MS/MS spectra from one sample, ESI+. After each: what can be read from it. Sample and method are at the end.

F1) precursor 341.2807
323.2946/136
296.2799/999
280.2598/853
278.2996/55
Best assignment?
Ion formula probably C19H37N2O3+. A better scan would help confirm this. Observed at 3.1 min.

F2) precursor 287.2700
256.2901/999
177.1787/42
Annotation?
The ion is C16H35N2O2+. A better scan would help confirm this. Much of the strong signal is not assigned to this ion. Observed at 3.0 min.

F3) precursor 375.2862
375.2858/786 (C19H39N2O5+ precursor)
315.2302/47
314.2333/999 (C17H32NO4+ (loss of C2H7NO))
296.2229/318 (C17H30NO3+ (loss of C2H9NO2))
245.1870/58 (C12H25N2O3+ (loss of C7H14O2))
234.9187/65
214.1453/57
212.1655/67 (C12H22NO2+ (loss of C7H17NO3))
198.1498/50 (C11H20NO2+ (loss of C8H19NO3))
184.1331/109 (C10H18NO2+ (loss of C9H21NO3))
173.1292/53 (C8H17N2O2+)
128.9537/331
Annotation?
Ion formula probably C19H39N2O5+. This ion alone may not settle the call. Observed at 2.9 min.

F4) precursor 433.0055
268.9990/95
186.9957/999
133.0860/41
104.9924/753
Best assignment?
Likely salt cluster ion: C10H15O10Na6+. Observed at 2.7 min.

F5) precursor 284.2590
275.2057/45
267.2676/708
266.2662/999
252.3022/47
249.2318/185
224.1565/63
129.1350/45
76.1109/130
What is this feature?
Ion formula probably C17H34NO2+. A better scan would help confirm this. Much of the strong signal is not assigned to this ion. Observed at 3.1 min.

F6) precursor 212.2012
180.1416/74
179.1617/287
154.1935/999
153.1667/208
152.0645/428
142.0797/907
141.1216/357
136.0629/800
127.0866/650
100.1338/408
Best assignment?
Ion formula probably C13H26NO+. Much of the strong signal is not assigned to this ion. Observed at 2.9 min.

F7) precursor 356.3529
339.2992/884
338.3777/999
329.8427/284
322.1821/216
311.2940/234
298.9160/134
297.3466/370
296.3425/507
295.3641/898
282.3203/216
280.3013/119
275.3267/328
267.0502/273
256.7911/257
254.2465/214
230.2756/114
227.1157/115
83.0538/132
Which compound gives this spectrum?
Ion formula probably C22H46NO2+. Much of the strong signal is not assigned to this ion. Observed at 3.1 min.

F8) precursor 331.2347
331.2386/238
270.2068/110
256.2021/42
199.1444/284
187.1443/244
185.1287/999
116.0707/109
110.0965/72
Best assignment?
Formula candidates: C15H31N4O4+ (95% of fragment height). If right, neutral C15H30N4O4, [M+H]+. Assuming C15H31N4O4+: main product ions: 256.2021 C13H26N3O2+, 199.1444 C10H19N2O2+, 187.1443 C9H19N2O2+, 185.1287 C9H17N2O2+, 116.0707 C5H10NO2+, 110.0965 C7H12N+. Observed at 2.8 min.

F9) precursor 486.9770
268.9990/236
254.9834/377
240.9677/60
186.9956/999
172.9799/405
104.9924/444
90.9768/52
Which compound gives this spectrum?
Likely salt cluster ion: C10H12O10F3Na6+. Observed at 2.7 min.

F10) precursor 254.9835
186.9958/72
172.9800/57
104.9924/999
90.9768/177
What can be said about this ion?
Likely salt cluster ion: C5H7O6Na4+. Observed at 2.8 min.

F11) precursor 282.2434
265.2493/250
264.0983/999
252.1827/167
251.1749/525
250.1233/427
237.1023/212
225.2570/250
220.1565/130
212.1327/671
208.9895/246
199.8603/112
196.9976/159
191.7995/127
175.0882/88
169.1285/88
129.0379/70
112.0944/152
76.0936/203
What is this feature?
Ion formula probably C17H32NO2+. A better scan would help confirm this. Much of the strong signal is not assigned to this ion. Observed at 3.1 min.

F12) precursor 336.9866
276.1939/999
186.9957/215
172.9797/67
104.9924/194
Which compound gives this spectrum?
Reads as inorganic or metal-containing ion. A better scan would help confirm this. Observed at 2.7 min.

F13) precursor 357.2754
357.2749/135 (C19H37N2O4+ precursor)
296.2225/999 (C17H30NO3+ (loss of C2H7NO))
Which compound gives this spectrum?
The ion is C19H37N2O4+. A better scan would help confirm this. Observed at 3.1 min.

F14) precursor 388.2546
371.2257/218
327.2003/76
221.1390/57
203.1071/44 (C13H15O2+ (loss of C3H23NO7))
177.1125/230 (C8H17O4+ from *CCOCCOCCOCCO)
159.0827/52
133.0862/999 (C6H13O3+ from *CCOCCOCCO)
115.0562/95
Identity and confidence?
Likely Octaethylene glycol, OCCOCCOCCOCCOCCOCCOCCOCCO (C16H34O9, [M+NH4]+). Likely class: Organooxygen compounds. Observed at 2.6 min.
Candidates for C16H34O9 [M+NH4]+, with the chance of each: 88% Octaethylene glycol, OCCOCCOCCOCCOCCOCCOCCOCCO; 12% none of these

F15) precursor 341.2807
341.2795/829 (C19H37N2O3+ precursor)
296.2226/204 (C17H30NO3+ (loss of C2H7N))
280.2274/999 (C17H30NO2+ (loss of C2H7NO))
Which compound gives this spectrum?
Ion formula probably C19H37N2O3+. Observed at 3.1 min.

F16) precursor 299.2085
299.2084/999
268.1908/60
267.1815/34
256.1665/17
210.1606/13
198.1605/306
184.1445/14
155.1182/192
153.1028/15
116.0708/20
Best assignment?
Losses from the precursor: CH4O to 267.1815. By mass alone: 155.1182 C8H15N2O+, 116.0708 C5H10NO2+. Formula candidates: C14H27N4O3+ (82% of fragment height). Observed at 2.8 min.

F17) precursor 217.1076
217.1073/999 (C10H17O5+ precursor)
203.2036/21
199.0958/59 (C10H15O4+ (loss of H2O))
173.0809/271 (C8H13O4+ (loss of C2H4O))
156.9242/23
155.0704/440 (C8H11O3+ (loss of C2H6O2))
137.1350/22
117.1098/25
111.0443/102 (C6H7O2+ (loss of C4H10O3))
93.0990/20
Annotation?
Ion formula probably C10H17O5+. The call may need more than this one scan. Observed at 2.0 min.
Candidates, with the chance of each: 9% bis(2-hydroxyethyl) hexanedioate, O=C(CCCCC(=O)OCCO)OCCO as [M+H-H2O]+; 9% Lactone G (AA-DEG), O=C1CCCCC(=O)OCCOCCO1 as [M+H]+; 6% 6-[2-(2-hydroxyethoxy)ethoxy]-6-oxohexanoic acid, O=C(O)CCCCC(=O)OCCOCCO as [M+H-H2O]+; 76% none of these

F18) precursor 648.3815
261.1328/49 (C12H21O6+)
243.1218/50
217.1068/49 (C10H17O5+)
199.0973/67 (C10H15O4+)
177.1126/203 (C8H17O4+)
175.0964/60 (C8H15O4+)
173.0812/89 (C8H13O4+)
155.0706/248 (C8H11O3+)
137.0597/64 (C8H9O2+)
133.0862/999 (C6H13O3+)
131.0707/128 (C6H11O3+)
129.0553/74 (C6H9O3+)
125.0599/80 (C7H9O2+)
115.0565/63
113.0597/44 (C6H9O2+)
111.0442/203 (C6H7O2+)
99.0442/259 (C5H7O2+)
Best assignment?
C28H58NO15+; most likely C28H54O15 as [M+NH4]+. No structure assigned. Observed at 2.6 min.

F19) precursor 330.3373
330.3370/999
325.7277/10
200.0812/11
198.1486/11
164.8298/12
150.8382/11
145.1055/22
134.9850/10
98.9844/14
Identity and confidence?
Ion formula probably C20H44NO2+. Observed at 2.0 min.

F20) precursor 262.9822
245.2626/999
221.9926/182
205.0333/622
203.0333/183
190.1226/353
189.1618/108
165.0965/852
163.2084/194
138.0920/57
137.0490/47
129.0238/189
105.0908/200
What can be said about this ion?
Unassigned. Observed at 2.1 min.

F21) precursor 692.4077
667.4085/64
287.1518/60
215.1268/56
199.0963/83 (C10H15O4+)
195.1237/45 (C8H19O5+)
177.1126/200 (C8H17O4+)
175.0969/100 (C8H15O4+)
173.0806/86 (C8H13O4+)
159.0826/75
155.0706/227 (C8H11O3+)
137.0605/73 (C8H9O2+)
133.0862/999 (C6H13O3+)
131.0704/68 (C6H11O3+)
129.0546/46 (C6H9O3+)
125.0600/107 (C7H9O2+)
115.0561/115
111.0443/253 (C6H7O2+)
99.0441/272 (C5H7O2+)
What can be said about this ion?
Ion formula probably C30H62NO16+. Observed at 2.6 min.

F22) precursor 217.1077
217.1069/999 (C10H17O5+ precursor)
199.0952/40
173.0811/286 (C8H13O4+ (loss of C2H4O))
155.0705/402 (C8H11O3+ (loss of C2H6O2))
118.8618/20
111.0441/143 (C6H7O2+ (loss of C4H10O3))
101.0599/21 (C5H9O2+ (loss of C5H8O3))
95.0320/22
What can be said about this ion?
Tentatively Lactone G (AA-DEG), O=C1CCCCC(=O)OCCOCCO1 (C10H16O5, [M+H]+). A better scan would help confirm this. Observed at 2.9 min.
Candidates, with the chance of each: 59% Lactone G (AA-DEG), O=C1CCCCC(=O)OCCOCCO1 as [M+H]+; 6% bis(2-hydroxyethyl) hexanedioate, O=C(CCCCC(=O)OCCO)OCCO as [M+H-H2O]+; 5% 6-[2-(2-hydroxyethoxy)ethoxy]-6-oxohexanoic acid, O=C(O)CCCCC(=O)OCCOCCO as [M+H-H2O]+; 30% none of these

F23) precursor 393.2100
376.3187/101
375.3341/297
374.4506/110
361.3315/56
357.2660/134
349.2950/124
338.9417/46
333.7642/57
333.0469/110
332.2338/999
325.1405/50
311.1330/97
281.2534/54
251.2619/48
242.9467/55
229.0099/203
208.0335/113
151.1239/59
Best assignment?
Ion formula probably C16H34NaO9+. This ion alone may not settle the call. Much of the strong signal is not assigned to this ion. Observed at 2.7 min.

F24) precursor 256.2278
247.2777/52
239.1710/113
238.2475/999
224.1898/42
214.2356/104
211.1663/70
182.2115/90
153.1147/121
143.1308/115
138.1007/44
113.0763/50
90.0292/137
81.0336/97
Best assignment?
The ion is C15H30NO2+. A better scan would help confirm this. Much of the strong signal is not assigned to this ion. Observed at 3.0 min.

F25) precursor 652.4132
221.1389/52 (C10H21O5+ from *CCOCCOCCOCCOCCO)
203.1093/56
177.1123/323 (C8H17O4+ from *CCOCCOCCOCCO)
175.0961/46 (C8H15O4+)
159.0824/82
133.0861/999 (C6H13O3+ from *CCOCCOCCO)
131.0705/84 (C6H11O3+)
115.0561/145
Identity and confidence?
Likely HO-PEG14-OH, OCCOCCOCCOCCOCCOCCOCCOCCOCCOCCOCCOCCOCCOCCO (C28H58O15, [M+NH4]+). Likely class: Organooxygen compounds. Observed at 2.6 min.
Candidates for C28H58O15 [M+NH4]+, with the chance of each: 80% HO-PEG14-OH, OCCOCCOCCOCCOCCOCCOCCOCCOCCOCCOCCOCCOCCOCCO; 20% none of these

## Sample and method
Source: Homo sapiens
Mass spectrometer: LTQ Orbitrap Velos
This injection: strain: HEK293T; material: cells; time: 48 h; treatment: viral protein NSP2 plasmid
Data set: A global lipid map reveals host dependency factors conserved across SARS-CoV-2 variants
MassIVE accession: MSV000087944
